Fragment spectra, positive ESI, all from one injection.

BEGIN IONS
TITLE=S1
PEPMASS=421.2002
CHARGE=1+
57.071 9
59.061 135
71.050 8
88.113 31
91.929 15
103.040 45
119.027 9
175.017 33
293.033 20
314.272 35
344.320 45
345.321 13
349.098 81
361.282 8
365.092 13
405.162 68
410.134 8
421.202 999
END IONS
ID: Low-mass fragments fit 103.040 C4H7O3+, 88.113 C5H14N+, 59.061 C2H7N2+, 57.071 C4H9+. RT = 154 s

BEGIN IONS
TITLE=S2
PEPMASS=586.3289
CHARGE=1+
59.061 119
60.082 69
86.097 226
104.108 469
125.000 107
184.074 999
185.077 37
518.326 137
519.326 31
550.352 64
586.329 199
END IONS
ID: Low-mass fragments fit 104.108 C5H14NO+, 86.097 C5H12N+, 60.082 C3H10N+, 59.061 C2H7N2+. Tentative formulas, best first: C35H44N3O5+ 0.24. RT = 153 s

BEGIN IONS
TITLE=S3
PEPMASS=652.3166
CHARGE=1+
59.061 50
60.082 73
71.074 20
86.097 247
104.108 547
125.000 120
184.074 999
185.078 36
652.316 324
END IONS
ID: Low-mass fragments fit 104.108 C5H14NO+, 86.097 C5H12N+, 60.082 C3H10N+, 59.061 C2H7N2+. RT = 152 s

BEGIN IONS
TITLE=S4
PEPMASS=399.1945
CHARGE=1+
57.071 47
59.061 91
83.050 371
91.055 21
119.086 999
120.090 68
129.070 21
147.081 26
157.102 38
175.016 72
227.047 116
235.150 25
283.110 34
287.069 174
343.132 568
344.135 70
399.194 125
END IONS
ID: Neutral losses: C4H8 to 343.132. Low-mass fragments fit 119.086 C9H11+, 59.061 C2H7N2+. RT = 152 s

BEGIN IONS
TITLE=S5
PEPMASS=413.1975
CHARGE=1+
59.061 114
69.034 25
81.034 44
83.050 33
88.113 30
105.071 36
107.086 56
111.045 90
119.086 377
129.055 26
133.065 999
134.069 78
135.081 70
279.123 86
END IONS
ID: Ion C24H29O6+, likely [M+H]+ of C24H28O6; structure open. A better scan would help confirm this. RT = 151 s.
Assigned peaks: 81.034 = C5H5O+ | 107.086 = C8H11+ | 111.045 = C6H7O2+ | 119.086 = C9H11+ | 133.065 = C9H9O+ | 135.081 = C9H11O+ | 279.123 = C15H19O5+ (loss of C9H10O)

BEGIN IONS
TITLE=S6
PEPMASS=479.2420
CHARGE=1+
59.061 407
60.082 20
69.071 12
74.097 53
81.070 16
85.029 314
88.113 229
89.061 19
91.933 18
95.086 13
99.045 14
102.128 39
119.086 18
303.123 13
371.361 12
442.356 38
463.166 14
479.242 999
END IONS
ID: Low-mass fragments fit 102.128 C6H16N+, 88.113 C5H14N+, 85.029 C4H5O2+, 74.097 C4H12N+, 59.061 C2H7N2+. RT = 152 s

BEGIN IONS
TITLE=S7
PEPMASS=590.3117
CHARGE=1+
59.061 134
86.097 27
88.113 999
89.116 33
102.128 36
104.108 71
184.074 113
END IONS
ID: Low-mass fragments fit 104.108 C5H14NO+, 88.113 C5H14N+, 59.061 C2H7N2+. RT = 150 s

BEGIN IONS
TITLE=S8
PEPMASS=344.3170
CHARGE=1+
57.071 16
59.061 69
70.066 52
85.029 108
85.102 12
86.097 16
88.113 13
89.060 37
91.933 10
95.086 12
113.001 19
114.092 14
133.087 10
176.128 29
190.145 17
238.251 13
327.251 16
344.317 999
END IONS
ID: Tentative composition C20H42NO3+. A better scan would help confirm this. RT = 153 s.
Assigned peaks: 57.071 = C4H9+ | 70.066 = C4H8N+ | 85.029 = C4H5O2+ | 85.102 = C6H13+ | 86.097 = C5H12N+ | 88.113 = C5H14N+ | 95.086 = C7H11+ | 114.092 = C6H12NO+ | 176.128 = C8H18NO3+ (loss of C12H24) | 190.145 = C9H20NO3+ (loss of C11H22) | 344.317 = C20H42NO3+ (precursor)

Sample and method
Organism: Homo sapiens
Mass spectrometer: Q-Exactive
Preparation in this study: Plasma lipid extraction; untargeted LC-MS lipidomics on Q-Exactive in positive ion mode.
Material: plasma
Clinical group: normal control
Method: positive mode LC-MS, Q-Exactive
Dataset: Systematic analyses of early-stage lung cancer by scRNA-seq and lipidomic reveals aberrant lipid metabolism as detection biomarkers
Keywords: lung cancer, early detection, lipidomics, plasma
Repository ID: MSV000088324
